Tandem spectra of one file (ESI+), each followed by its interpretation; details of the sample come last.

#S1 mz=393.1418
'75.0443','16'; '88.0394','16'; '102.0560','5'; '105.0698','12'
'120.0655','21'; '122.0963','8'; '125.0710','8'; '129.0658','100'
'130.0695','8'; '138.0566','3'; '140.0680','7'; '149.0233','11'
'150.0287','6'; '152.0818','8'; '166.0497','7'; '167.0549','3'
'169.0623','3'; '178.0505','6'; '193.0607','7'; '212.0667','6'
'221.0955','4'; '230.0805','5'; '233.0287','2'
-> Small ions: 152.0818 C7H10N3O+, 129.0658 C5H9N2O2+, 125.0710 C6H9N2O+, 122.0963 C8H12N+, 120.0655 C4H10NO3+, 105.0698 C8H9+, 88.0394 C3H6NO2+, 75.0443 C3H7O2+. Tentative formulas, best first: C18H17N8O3+ (89% of fragment height). Retention time: 0.8 min.

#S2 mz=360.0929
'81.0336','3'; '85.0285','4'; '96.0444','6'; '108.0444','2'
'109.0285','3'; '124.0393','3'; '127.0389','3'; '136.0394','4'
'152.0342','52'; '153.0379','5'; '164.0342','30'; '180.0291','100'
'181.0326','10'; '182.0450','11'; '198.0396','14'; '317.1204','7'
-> Tentatively TRIBOA-glucoside, O=C1C(OC2OC(CO)C(O)C(O)C2O)Oc2cc(O)ccc2N1O or a related isomer (C14H17NO10, [M+H]+). Retention time: 0.8 min.
Structure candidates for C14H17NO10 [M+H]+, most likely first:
  TRIBOA-glucoside, O=C1C(OC2OC(CO)C(O)C(O)C2O)Oc2cc(O)ccc2N1O, p=54%
  not listed, p=46%
Peak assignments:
  198.0396 = C8H8NO5+ loss of C6H10O5
  182.0450 = C8H8NO4+ loss of C6H10O6
  180.0291 = C8H6NO4+ loss of C6H12O6
  164.0342 = C8H6NO3+ loss of C6H12O7
  152.0342 = C7H6NO3+
  136.0394 = C7H6NO2+
  96.0444 = C5H6NO+

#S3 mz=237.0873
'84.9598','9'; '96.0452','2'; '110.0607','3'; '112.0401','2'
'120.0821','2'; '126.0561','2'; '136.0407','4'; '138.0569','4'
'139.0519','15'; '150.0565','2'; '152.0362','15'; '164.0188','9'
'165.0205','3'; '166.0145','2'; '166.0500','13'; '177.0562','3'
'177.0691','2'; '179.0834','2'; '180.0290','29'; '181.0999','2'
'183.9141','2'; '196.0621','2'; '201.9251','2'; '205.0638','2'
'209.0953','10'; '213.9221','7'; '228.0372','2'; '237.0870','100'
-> Tentative composition C11H13N2O4+. A better scan would help confirm this. Retention time: 0.8 min.

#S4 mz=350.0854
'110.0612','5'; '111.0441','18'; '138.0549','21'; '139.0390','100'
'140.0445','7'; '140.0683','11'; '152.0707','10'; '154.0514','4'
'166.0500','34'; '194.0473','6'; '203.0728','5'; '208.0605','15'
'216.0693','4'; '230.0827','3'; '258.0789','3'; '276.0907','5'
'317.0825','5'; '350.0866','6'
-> C14H17NNaO8+; most likely C14H17NO8 as [M+Na]+. No structure assigned. This ion alone may not settle the call. Retention time: 0.8 min.
Peak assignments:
  350.0866 = C14H17NNaO8+ (precursor)
  208.0605 = C10H10NO4+ loss of C4H7NaO4
  166.0500 = C8H8NO3+ loss of C6H9NaO5
  152.0707 = C8H10NO2+ loss of C6H7NaO6
  140.0683 = C5H11NNaO2+
  139.0390 = C7H7O3+
  138.0549 = C7H8NO2+
  111.0441 = C6H7O2+

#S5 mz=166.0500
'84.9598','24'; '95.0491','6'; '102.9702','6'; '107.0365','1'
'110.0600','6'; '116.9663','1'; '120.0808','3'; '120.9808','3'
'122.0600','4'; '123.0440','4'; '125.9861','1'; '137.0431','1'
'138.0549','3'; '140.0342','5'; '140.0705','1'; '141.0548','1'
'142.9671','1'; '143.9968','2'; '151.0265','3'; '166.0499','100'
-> Likely calcium adduct ion: CaC2H12N3O3+. Retention time: 0.8 min.

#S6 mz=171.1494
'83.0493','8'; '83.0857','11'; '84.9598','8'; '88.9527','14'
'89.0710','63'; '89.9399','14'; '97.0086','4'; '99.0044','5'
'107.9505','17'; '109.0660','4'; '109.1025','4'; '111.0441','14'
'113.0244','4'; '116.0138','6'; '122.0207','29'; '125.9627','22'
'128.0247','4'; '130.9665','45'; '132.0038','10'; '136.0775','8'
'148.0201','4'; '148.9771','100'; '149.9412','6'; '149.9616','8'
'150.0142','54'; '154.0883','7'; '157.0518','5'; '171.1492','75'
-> Tentative composition C9H19N2O+. A better scan would help confirm this. Much of the strong signal is not assigned to this ion. Retention time: 0.8 min.

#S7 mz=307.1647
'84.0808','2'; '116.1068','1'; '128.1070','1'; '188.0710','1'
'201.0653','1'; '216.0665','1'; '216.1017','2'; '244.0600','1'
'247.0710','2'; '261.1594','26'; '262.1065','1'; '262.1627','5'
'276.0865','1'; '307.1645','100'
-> Tentative composition C16H23N2O4+. A better scan would help confirm this. Retention time: 0.8 min.
Peak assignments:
  307.1645 = C16H23N2O4+ (precursor)
  261.1594 = C15H21N2O2+ loss of CH2O2
  216.1017 = C13H14NO2+ loss of C3H9NO2
  128.1070 = C7H14NO+ loss of C9H9NO3
  84.0808 = C5H10N+

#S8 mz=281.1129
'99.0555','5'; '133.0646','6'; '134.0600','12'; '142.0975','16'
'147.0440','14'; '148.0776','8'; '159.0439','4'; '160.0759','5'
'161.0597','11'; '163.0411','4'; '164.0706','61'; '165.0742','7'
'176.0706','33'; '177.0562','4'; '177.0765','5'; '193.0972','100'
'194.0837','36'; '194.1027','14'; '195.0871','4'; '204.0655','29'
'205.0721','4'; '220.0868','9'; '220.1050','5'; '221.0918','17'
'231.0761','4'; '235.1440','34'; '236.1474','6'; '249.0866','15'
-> Tentative composition C13H17N2O5+. Retention time: 0.8 min.
Peak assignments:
  249.0866 = C12H13N2O4+ loss of CH4O
  231.0761 = C12H11N2O3+ loss of CH6O2
  221.0918 = C11H13N2O3+ loss of C2H4O2
  204.0655 = C11H10NO3+ loss of C2H7NO2
  193.0972 = C10H13N2O2+ loss of C3H4O3
  176.0706 = C10H10NO2+ loss of C3H7NO3
  164.0706 = C9H10NO2+ loss of C4H7NO3
  161.0597 = C10H9O2+ loss of C3H8N2O3
  160.0759 = C10H10NO+ loss of C3H7NO4
  159.0439 = C10H7O2+ loss of C3H10N2O3
  147.0440 = C9H7O2+ loss of C4H10N2O3
  134.0600 = C8H8NO+ loss of C5H9NO4
  133.0646 = C9H9O+ loss of C4H8N2O4
  99.0555 = C4H7N2O+ loss of C9H10O4

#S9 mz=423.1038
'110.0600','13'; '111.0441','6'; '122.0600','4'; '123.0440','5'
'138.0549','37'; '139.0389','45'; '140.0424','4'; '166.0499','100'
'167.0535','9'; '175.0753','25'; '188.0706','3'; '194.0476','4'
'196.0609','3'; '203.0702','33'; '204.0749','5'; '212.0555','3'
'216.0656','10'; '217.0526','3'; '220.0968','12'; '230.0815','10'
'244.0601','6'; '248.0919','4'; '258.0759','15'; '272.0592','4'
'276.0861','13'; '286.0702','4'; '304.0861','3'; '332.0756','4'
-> [2M+H]+ of C9H9NO5; best candidate, uncertain: DIMBOA, COc1ccc2c(c1)OC(O)C(=O)N2O. This ion alone may not settle the call. Retention time: 0.8 min.
Peak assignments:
  332.0756 = C16H14NO7+ loss of C2H5NO3
  276.0861 = C14H14NO5+ loss of C4H5NO5
  258.0759 = C14H12NO4+ loss of C4H7NO6
  248.0919 = C13H14NO4+ loss of C5H5NO6
  244.0601 = C13H10NO4+ loss of C5H9NO6
  230.0815 = C13H12NO3+ loss of C5H7NO7
  220.0968 = C12H14NO3+
  216.0656 = C12H10NO3+
  203.0702 = C12H11O3+
  175.0753 = C11H11O2+
  166.0499 = C8H8NO3+
  139.0389 = C7H7O3+
  138.0549 = C7H8NO2+
  123.0440 = C7H7O2+
  111.0441 = C6H7O2+
  110.0600 = C6H8NO+

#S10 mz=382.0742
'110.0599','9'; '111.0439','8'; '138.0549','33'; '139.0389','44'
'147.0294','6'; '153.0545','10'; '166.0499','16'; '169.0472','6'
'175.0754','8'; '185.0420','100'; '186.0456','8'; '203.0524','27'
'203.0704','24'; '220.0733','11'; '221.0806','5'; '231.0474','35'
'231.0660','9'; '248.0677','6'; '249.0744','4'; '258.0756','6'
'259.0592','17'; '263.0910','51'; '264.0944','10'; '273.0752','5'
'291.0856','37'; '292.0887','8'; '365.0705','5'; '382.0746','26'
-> C14H17NNaO10+; most likely C14H17NO10 as [M+Na]+. No structure assigned. This ion alone may not settle the call. Retention time: 0.8 min.
Peak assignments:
  382.0746 = C14H17NNaO10+ (precursor)
  249.0744 = C11H14NaO5+ loss of C3H3NO5
  231.0660 = C13H11O4+ loss of CH6NNaO6
  231.0474 = C7H12NaO7+ loss of C7H5NO3
  221.0806 = C12H13O4+ loss of C2H4NNaO6
  203.0704 = C12H11O3+ loss of C2H6NNaO7
  203.0524 = C6H12NaO6+ loss of C8H5NO4
  185.0420 = C6H10NaO5+ loss of C8H7NO5
  175.0754 = C11H11O2+
  169.0472 = C6H10NaO4+
  166.0499 = C8H8NO3+
  153.0545 = C8H9O3+
  147.0294 = C5H7O5+
  139.0389 = C7H7O3+
  138.0549 = C7H8NO2+
  111.0439 = C6H7O2+
  110.0599 = C6H8NO+

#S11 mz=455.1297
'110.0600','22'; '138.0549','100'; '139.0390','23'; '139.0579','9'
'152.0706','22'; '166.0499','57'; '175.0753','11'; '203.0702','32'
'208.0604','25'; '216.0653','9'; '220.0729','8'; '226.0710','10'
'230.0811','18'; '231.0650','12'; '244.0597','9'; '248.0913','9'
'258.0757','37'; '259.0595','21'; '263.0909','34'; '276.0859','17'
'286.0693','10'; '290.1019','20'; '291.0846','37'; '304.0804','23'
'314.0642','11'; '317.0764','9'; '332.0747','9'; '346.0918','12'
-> Small ions: 152.0706 C8H10NO2+, 139.0390 C7H7O3+, 138.0549 C7H8NO2+, 110.0600 C6H8NO+. Retention time: 0.8 min.

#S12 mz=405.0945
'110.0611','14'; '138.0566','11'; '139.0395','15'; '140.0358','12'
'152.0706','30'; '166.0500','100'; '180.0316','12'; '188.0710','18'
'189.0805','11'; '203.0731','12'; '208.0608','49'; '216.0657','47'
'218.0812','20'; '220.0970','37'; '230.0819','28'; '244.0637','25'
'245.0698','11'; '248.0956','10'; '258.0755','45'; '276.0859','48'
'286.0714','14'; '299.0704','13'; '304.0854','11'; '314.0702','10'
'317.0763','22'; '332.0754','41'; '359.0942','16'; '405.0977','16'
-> Likely calcium adduct ion: CaC15H22N2O7Na+. Retention time: 0.8 min.

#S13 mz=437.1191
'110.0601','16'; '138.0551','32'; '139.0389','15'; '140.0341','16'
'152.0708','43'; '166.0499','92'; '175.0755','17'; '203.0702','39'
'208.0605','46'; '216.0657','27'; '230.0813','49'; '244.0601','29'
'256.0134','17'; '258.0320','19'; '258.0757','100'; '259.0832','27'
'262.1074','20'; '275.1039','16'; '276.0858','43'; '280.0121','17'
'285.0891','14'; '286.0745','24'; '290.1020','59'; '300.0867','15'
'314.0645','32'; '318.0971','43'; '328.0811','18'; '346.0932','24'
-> Tentative formulas, best first: C19H21N2O10+ (97% of fragment height). The first would be C19H20N2O10 as [M+H]+. If C19H21N2O10+: assigned ions: 346.0932 C17H16NO7+, 328.0811 C17H14NO6+, 318.0971 C16H16NO6+, 314.0645 C16H12NO6+, 300.0867 C16H14NO5+, 290.1020 C15H16NO5+, 276.0858 C14H14NO5+, 275.1039 C14H15N2O4+, 262.1074 C14H16NO4+, 258.0757 C14H12NO4+, 244.0601 C13H10NO4+, 230.0813 C13H12NO3+, 216.0657 C12H10NO3+, 208.0605 C10H10NO4+, 203.0702 C12H11O3+, 175.0755 C11H11O2+, 166.0499 C8H8NO3+, 152.0708 C8H10NO2+, 140.0341 C6H6NO3+, 139.0389 C7H7O3+, 138.0551 C7H8NO2+, 110.0601 C6H8NO+. Retention time: 0.8 min.

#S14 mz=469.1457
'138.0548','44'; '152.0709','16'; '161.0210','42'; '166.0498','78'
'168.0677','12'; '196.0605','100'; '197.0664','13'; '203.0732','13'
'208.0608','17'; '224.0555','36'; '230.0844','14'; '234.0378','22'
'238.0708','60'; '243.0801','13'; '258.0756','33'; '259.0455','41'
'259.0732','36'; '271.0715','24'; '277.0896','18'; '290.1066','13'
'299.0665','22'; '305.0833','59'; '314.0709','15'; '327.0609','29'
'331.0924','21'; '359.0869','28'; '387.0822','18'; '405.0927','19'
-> Small ions: 152.0709 C8H10NO2+, 138.0548 C7H8NO2+. Retention time: 0.8 min.

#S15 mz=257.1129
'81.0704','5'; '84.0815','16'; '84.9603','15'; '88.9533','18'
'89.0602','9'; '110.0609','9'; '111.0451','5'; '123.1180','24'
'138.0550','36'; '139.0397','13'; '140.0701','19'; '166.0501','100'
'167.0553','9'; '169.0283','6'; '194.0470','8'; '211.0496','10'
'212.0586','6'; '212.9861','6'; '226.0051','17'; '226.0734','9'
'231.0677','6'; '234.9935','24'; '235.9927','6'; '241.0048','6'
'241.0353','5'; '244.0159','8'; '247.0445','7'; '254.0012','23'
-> Tentative composition C11H17N2O5+. Retention time: 0.9 min.
Peak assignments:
  166.0501 = C8H8NO3+ loss of C3H9NO2
  140.0701 = C7H10NO2+ loss of C4H7NO3
  139.0397 = C7H7O3+ loss of C4H10N2O2
  138.0550 = C7H8NO2+ loss of C4H9NO3
  110.0609 = C6H8NO+ loss of C5H9NO4
  89.0602 = C4H9O2+ loss of C7H8N2O3
  84.0815 = C5H10N+ loss of C6H7NO5
  81.0704 = C6H9+ loss of C5H8N2O5

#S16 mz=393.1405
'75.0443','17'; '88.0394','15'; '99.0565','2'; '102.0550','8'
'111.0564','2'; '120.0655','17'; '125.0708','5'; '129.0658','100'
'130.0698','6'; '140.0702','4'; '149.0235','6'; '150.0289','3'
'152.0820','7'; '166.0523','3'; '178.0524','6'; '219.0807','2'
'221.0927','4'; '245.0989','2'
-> Small ions: 152.0820 C7H10N3O+, 129.0658 C5H9N2O2+, 125.0708 C6H9N2O+, 120.0655 C4H10NO3+, 102.0550 C4H8NO2+, 88.0394 C3H6NO2+, 75.0443 C3H7O2+. Tentative formulas, best first: C17H21N4O7+ (81% of fragment height). Retention time: 0.9 min.

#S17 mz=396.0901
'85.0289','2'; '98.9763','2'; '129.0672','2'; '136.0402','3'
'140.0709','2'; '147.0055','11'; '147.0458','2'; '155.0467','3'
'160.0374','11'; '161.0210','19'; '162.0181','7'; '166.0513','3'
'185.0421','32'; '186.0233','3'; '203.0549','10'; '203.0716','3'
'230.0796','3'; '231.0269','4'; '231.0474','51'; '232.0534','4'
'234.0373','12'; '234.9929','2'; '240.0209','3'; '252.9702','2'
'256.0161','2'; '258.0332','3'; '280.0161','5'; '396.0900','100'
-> Tentatively DIMBOA + O-Hex, COc1ccc2c(c1)OC(OC1OC(CO)C(O)C(O)C1O)C(=O)N2O or a related isomer (C15H19NO10, [M+Na]+). Retention time: 0.9 min.
Structure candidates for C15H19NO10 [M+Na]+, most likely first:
  DIMBOA + O-Hex, COc1ccc2c(c1)OC(OC1OC(CO)C(O)C(O)C1O)C(=O)N2O, p=64%
  COc1ccc2c(c1)OC(O)C(=O)N2OC1OC(CO)C(O)C(O)C1O, p=6%
  not listed, p=30%
Peak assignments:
  396.0900 = C15H19NNaO10+ (precursor)
  234.0373 = C9H9NNaO5+ loss of C6H10O5
  231.0474 = C7H12NaO7+ loss of C8H7NO3
  231.0269 = C10H8NaO5+ loss of C5H11NO5
  230.0796 = C11H13NNaO3+ loss of C4H6O7
  203.0549 = C8H11O6+ loss of C7H8NNaO4
  185.0421 = C6H10NaO5+
  161.0210 = C7H6NaO3+
  160.0374 = C7H7NNaO2+
  155.0467 = C9H8NaO+
  147.0055 = C6H4NaO3+
  136.0402 = C7H6NO2+
  85.0289 = C4H5O2+

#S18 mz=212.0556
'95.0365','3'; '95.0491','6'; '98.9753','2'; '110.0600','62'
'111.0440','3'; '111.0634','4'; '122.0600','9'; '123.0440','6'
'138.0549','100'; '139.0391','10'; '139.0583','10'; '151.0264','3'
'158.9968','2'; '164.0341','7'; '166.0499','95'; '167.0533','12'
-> Likely DIMBOA, COc1ccc2c(c1)OC(O)C(=O)N2O (C9H9NO5, [M+H]+). Class: Benzoxazines. Retention time: 0.9 min.
Structure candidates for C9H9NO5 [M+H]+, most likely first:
  DIMBOA, COc1ccc2c(c1)OC(O)C(=O)N2O, p=78%
  not listed, p=22%
Peak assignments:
  166.0499 = C8H8NO3+ loss of CH2O2
  164.0341 = C8H6NO3+ loss of CH4O2
  139.0391 = C7H7O3+ loss of C2H3NO2
  138.0549 = C7H8NO2+ loss of C2H2O3
  123.0440 = C7H7O2+ loss of C2H3NO3
  122.0600 = C7H8NO+ loss of C2H2O4
  110.0600 = C6H8NO+ loss of C3H2O4
  95.0491 = C6H7O+ loss of C3H3NO4

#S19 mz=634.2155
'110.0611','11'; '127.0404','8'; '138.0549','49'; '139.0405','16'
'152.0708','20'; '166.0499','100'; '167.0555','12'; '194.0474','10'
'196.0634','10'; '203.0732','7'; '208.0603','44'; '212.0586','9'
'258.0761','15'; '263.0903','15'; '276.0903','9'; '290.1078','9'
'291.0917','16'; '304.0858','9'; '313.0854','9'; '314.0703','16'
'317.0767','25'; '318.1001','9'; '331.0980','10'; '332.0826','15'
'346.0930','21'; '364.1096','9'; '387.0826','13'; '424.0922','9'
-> Small ions: 152.0708 C8H10NO2+, 138.0549 C7H8NO2+. Retention time: 0.9 min.

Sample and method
Organism or sample type: Zea mays with Bacillus subtilis
MS platform: Q-Exactive
Preparation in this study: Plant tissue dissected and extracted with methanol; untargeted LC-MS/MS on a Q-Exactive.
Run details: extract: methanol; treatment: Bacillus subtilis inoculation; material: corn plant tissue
Study: Corn-Bacillus Interaction V
